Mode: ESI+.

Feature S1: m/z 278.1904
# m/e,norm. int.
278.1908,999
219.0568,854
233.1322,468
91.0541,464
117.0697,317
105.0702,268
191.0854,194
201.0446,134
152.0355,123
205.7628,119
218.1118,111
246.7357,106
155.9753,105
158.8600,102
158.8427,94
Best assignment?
Precursor loses C2H7N to 233.1322. Fragment formulas: 233.1322 C18H17+, 91.0541 C7H7+. The ion is C20H24N+. Retention 4.8 min.

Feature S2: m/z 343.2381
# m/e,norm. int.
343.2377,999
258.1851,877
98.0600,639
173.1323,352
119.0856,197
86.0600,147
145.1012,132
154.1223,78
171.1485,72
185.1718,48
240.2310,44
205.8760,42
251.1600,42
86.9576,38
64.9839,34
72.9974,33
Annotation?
Tentative composition C21H31N2O2+. This scan alone may not settle the call. Confidence 0.68. Retention 4.9 min.

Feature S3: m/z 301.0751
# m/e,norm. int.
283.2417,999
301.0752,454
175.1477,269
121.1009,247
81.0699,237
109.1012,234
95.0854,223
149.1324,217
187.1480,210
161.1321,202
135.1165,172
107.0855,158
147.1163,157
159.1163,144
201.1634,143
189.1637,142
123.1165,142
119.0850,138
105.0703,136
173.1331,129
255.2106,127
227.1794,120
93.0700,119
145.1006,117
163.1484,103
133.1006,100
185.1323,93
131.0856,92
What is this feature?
Tentative composition C18H15NaOP+. Another ion of the same compound would help confirm this. Retention 4.8 min.

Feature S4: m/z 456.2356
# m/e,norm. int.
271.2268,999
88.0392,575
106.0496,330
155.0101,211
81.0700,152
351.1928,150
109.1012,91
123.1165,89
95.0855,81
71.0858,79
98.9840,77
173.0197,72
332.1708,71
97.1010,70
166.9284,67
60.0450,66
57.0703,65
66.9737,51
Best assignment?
Assigned ions: 351.1928 C16H32O6P+, 271.2268 C16H31O3+, 155.0101 C3H8O5P+, 106.0496 C3H8NO3+, 88.0392 C3H6NO2+, 81.0700 C6H9+. Tentatively the lipid LPS 13:0 (C19H38NO9P, [M+H]+). Confidence 0.70. Retention 5.2 min.

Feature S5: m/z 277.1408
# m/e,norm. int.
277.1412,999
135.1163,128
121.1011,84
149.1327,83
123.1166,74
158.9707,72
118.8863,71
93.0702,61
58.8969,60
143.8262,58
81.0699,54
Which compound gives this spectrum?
Ion C14H22NaO4+, likely [M+Na]+ of C14H22O4; structure open. This scan alone may not settle the call. Confidence 0.84. Retention 4.8 min.

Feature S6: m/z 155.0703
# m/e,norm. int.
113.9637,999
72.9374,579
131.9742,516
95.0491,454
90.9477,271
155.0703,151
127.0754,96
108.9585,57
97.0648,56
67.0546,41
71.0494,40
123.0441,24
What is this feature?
Precursor loses C2H4O2 to 95.0491. Fragments: 127.0754 C7H11O2+, 97.0648 C6H9O+, 95.0491 C6H7O+, 67.0546 C5H7+. The ion is C8H11O3+. Some main peaks are unassigned, so the spectrum may be mixed. Retention 5.1 min.

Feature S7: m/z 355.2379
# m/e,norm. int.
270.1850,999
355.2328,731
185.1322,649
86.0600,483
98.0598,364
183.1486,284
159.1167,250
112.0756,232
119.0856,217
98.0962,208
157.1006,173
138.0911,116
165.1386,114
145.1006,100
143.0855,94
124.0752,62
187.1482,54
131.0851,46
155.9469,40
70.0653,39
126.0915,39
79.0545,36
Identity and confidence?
Candidate ion formulas, none certain: C22H31N2O2+ (98% of fragment height). The first would be C22H30N2O2 as [M+H]+. Assuming C22H31N2O2+: fragments: 270.1850 C18H24NO+, 185.1322 C14H17+, 86.0600 C4H8NO+. Retention 4.8 min.

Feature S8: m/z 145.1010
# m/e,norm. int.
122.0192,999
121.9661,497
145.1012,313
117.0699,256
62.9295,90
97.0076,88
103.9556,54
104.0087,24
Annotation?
Precursor loses C2H4 to 117.0699. The ion is C11H13+. This scan alone may not settle the call. Some main peaks are unassigned, so the spectrum may be mixed. Retention 5.0 min.

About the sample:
Source given for the study: environmental samples
Mass spectrometer: Q Exactive
Method: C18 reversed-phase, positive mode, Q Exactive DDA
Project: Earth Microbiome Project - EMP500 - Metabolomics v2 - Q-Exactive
